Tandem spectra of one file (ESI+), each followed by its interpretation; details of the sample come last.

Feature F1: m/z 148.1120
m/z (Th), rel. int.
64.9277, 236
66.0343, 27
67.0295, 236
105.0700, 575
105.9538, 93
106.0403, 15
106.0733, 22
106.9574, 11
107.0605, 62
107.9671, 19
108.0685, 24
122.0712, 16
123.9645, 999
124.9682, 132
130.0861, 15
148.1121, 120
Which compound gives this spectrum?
Best ion formula, uncertain: C10H14N+. This spectrum alone may not be enough to confirm it. Some main peaks are unassigned, so the spectrum may be mixed. Elutes at 454 s.

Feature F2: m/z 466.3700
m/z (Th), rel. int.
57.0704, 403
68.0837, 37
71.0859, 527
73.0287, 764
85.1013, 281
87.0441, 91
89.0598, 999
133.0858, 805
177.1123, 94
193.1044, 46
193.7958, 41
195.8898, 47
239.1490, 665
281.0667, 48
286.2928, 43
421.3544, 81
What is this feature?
Low-mass fragments fit 89.0598 C4H9O2+, 87.0441 C4H7O2+, 85.1013 C6H13+, 73.0287 C3H5O2+, 71.0859 C5H11+, 57.0704 C4H9+. Possible markers: 89.0598 (polyethylene glycol unit). No confident formula. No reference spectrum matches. Elutes at 440 s.

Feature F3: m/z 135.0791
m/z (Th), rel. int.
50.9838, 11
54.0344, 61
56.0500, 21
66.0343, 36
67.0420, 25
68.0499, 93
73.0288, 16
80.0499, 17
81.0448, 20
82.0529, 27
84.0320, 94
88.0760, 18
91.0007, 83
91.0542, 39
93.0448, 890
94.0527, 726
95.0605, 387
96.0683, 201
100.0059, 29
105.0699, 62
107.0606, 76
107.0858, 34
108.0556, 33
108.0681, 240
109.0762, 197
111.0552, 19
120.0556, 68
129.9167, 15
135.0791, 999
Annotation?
Losses from the precursor: HCN to 108.0681. Low-mass fragments fit 120.0556 C6H6N3+, 107.0606 C6H7N2+, 105.0699 C8H9+, 95.0605 C5H7N2+, 93.0448 C5H5N2+, 68.0499 C4H6N+. No confident formula. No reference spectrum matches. Elutes at 450 s.

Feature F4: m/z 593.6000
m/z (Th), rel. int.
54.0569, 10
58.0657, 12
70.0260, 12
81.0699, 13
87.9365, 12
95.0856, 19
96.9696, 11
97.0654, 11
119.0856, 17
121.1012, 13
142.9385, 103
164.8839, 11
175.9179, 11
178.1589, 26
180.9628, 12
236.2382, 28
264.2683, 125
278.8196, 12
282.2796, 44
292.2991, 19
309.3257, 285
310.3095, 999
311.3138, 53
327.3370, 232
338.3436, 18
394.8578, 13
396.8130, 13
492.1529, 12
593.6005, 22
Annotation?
Likely CCCCCCCCCCCCCCCCCC(=O)NCCNC(=O)CCCCCCCCCCCCCCCCC or a close isomer (C38H76N2O2, [M+H]+). Elutes at 444 s.
Ranked candidates for C38H76N2O2 [M+H]+: CCCCCCCCCCCCCCCCCC(=O)NCCNC(=O)CCCCCCCCCCCCCCCCC, p=73%; other, p=27%
Annotated peaks: 264.2683 C18H34N+; 282.2796 C18H36NO+; 309.3257 C20H41N2+; 310.3095 C20H40NO+; 327.3370 C20H43N2O+; 593.6005 C38H77N2O2+ precursor

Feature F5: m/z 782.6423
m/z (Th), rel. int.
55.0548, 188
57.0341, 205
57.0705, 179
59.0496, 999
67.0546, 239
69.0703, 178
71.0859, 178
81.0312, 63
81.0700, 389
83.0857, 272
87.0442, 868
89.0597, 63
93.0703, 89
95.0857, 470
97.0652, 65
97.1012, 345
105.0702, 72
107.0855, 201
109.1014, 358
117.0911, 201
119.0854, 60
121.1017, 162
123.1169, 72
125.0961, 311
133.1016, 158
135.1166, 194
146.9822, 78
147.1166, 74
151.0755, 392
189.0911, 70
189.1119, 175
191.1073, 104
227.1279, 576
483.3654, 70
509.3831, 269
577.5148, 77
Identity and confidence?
Low-mass fragments fit 147.1166 C11H15+, 135.1166 C10H15+, 133.1016 C10H13+, 123.1169 C9H15+, 121.1017 C9H13+, 119.0854 C9H11+, 117.0911 C6H13O2+, 109.1014 C8H13+, 107.0855 C8H11+, 105.0702 C8H9+, 97.1012 C7H13+, 97.0652 C6H9O+, 95.0857 C7H11+, 93.0703 C7H9+, 89.0597 C4H9O2+, 87.0442 C4H7O2+, 83.0857 C6H11+, 81.0700 C6H9+, 71.0859 C5H11+, 69.0703 C5H9+, 67.0546 C5H7+, 59.0496 C3H7O+, 57.0705 C4H9+, 57.0341 C3H5O+, 55.0548 C4H7+. No confident formula. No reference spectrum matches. Elutes at 449 s.

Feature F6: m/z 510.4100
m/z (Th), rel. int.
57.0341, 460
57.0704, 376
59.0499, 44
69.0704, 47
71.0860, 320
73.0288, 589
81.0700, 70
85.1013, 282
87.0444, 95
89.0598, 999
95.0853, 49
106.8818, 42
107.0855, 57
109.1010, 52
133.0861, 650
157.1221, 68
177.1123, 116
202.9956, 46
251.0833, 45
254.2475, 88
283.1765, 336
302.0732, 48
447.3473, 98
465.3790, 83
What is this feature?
Low-mass fragments fit 133.0861 C6H13O3+, 109.1010 C8H13+, 107.0855 C8H11+, 89.0598 C4H9O2+, 87.0444 C4H7O2+, 85.1013 C6H13+, 81.0700 C6H9+, 73.0288 C3H5O2+, 71.0860 C5H11+, 57.0704 C4H9+, 57.0341 C3H5O+. Possible markers: 133.0861 (polyethylene glycol unit), 89.0598 (polyethylene glycol unit). No confident formula. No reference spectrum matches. Elutes at 442 s.

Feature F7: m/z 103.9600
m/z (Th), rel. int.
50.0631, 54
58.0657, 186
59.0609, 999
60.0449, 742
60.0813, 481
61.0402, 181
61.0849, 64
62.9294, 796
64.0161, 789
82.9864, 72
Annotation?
No confident formula. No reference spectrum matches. Elutes at 448 s.

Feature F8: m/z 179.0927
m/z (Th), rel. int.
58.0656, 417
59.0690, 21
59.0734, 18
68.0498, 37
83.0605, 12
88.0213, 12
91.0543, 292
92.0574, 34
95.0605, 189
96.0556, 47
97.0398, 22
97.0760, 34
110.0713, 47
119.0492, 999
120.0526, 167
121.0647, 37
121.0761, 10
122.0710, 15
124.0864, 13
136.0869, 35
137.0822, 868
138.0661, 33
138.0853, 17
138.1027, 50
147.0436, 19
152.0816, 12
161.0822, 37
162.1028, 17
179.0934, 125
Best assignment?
The ion is C8H11N4O+. Elutes at 450 s.
Annotated peaks: 58.0656 C3H8N+; 95.0605 C5H7N2+; 96.0556 C4H6N3+; 110.0713 C5H8N3+; 137.0822 C6H9N4+; 179.0934 C8H11N4O+ precursor

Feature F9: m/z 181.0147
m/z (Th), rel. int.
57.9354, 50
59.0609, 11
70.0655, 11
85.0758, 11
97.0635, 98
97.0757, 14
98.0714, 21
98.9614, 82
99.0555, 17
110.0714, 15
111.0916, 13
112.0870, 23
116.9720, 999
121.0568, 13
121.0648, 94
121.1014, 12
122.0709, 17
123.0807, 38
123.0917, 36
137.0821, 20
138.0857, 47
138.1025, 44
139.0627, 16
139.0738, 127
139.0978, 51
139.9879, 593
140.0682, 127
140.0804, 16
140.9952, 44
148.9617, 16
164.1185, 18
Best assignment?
Likely inorganic or metal-containing ion. Elutes at 453 s.

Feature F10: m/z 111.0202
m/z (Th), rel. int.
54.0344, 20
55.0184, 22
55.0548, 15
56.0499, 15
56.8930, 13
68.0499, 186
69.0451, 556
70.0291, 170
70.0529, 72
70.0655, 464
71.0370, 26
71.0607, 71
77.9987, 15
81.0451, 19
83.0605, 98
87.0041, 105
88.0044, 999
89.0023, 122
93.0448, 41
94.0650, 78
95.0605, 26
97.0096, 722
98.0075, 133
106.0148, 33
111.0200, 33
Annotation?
No confident formula. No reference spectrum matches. Elutes at 436 s.

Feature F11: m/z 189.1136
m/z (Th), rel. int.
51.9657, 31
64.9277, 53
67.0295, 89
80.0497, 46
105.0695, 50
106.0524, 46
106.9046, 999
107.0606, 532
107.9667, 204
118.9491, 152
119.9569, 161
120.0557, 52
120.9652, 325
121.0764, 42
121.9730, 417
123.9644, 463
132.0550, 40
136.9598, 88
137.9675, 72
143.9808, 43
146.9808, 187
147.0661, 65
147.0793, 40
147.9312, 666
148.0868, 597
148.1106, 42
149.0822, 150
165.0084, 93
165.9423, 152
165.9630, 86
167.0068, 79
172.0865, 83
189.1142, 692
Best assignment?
Best ion formula, uncertain: C10H13N4+. This spectrum alone may not be enough to confirm it. Some main peaks are unassigned, so the spectrum may be mixed. Elutes at 436 s.

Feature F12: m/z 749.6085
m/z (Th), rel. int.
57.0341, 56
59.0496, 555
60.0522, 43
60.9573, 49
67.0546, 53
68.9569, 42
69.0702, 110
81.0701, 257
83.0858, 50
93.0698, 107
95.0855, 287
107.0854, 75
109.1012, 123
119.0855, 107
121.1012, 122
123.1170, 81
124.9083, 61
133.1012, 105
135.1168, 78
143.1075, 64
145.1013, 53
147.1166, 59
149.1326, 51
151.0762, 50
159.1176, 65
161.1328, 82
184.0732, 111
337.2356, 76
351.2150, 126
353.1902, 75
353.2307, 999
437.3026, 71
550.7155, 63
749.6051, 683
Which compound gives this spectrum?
Best ion formula, uncertain: C49H81O5+. Elutes at 446 s.
Annotated peaks: 57.0341 C3H5O+; 59.0496 C3H7O+; 67.0546 C5H7+; 69.0702 C5H9+; 81.0701 C6H9+; 83.0858 C6H11+; 93.0698 C7H9+; 95.0855 C7H11+; 107.0854 C8H11+; 109.1012 C8H13+; 119.0855 C9H11+; 121.1012 C9H13+; 123.1170 C9H15+; 133.1012 C10H13+; 135.1168 C10H15+; 143.1075 C8H15O2+; 145.1013 C11H13+; 147.1166 C11H15+; 149.1326 C11H17+; 151.0762 C9H11O2+; 159.1176 C12H15+; 161.1328 C12H17+; 184.0732 C9H12O4+•; 351.2150 C20H31O5+; 353.1902 C26H25O+; 353.2307 C20H33O5+; 749.6051 C49H81O5+ precursor

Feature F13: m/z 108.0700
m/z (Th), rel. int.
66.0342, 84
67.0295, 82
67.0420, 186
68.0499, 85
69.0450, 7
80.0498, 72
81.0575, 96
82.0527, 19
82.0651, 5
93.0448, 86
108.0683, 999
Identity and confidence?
Low-mass fragments fit 93.0448 C5H5N2+, 80.0498 C5H6N+, 68.0499 C4H6N+, 67.0295 C3H3N2+, 66.0342 C4H4N+. No confident formula. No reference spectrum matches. Elutes at 445 s.

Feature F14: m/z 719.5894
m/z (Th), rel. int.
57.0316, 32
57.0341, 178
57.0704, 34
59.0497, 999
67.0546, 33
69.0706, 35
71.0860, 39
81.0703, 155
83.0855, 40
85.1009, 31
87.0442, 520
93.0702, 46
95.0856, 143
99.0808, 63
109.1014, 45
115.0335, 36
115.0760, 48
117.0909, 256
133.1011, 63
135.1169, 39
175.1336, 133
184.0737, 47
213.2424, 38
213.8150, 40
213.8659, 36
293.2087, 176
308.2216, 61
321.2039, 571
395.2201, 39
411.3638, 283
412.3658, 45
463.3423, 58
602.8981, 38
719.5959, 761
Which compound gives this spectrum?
Low-mass fragments fit 133.1011 C10H13+, 99.0808 C6H11O+, 95.0856 C7H11+, 87.0442 C4H7O2+, 81.0703 C6H9+, 59.0497 C3H7O+, 57.0341 C3H5O+. No confident formula. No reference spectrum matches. Elutes at 445 s.

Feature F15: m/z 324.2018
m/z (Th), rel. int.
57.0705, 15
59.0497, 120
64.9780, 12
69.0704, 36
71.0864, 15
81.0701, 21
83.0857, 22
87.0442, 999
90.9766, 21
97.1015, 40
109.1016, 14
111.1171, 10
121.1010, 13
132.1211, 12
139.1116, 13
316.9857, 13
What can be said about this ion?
Likely formula C14H26O7 ([M+NH4]+, ion C14H30NO7+). Elutes at 455 s.
Annotated peaks: 59.0497 C3H7O+; 87.0442 C4H7O2+

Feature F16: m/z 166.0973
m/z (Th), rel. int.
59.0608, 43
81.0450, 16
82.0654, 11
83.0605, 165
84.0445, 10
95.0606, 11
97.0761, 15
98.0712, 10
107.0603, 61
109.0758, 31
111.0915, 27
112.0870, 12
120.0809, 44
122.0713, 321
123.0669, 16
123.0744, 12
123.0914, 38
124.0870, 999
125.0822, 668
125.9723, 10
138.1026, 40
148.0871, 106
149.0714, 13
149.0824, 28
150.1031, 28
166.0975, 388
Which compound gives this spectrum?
Likely formula C8H11N3O ([M+H]+, ion C8H12N3O+). Elutes at 453 s.
Ranked candidates for C8H11N3O [M+H]+: N-(2,5-dimethylpyrimidin-4-yl)acetamide, CC(=O)Nc1nc(C)ncc1C (in silico), p=9%; CC(=O)Nc1cnc(C)nc1C (in silico), p=4%; CC(=O)Nc1nc(C)cnc1C (in silico), p=4%; other, p=83%
Annotated peaks: 59.0608 C2H7N2+; 83.0605 C4H7N2+; 107.0603 C6H7N2+; 122.0713 C6H8N3+; 124.0870 C6H10N3+; 138.1026 C7H12N3+; 148.0871 C8H10N3+; 166.0975 C8H12N3O+ precursor

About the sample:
Organism: Homo sapiens
Mass spectrometer: Q Exactive
Preparation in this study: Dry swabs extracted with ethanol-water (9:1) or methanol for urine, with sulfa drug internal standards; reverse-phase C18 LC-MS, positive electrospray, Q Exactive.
Clinical group: healthy
Material: feces
Method: C18 positive ESI, Q Exactive
Extract: ethanol-water (9:1)
Project: Amerindians UrbanizationGradient
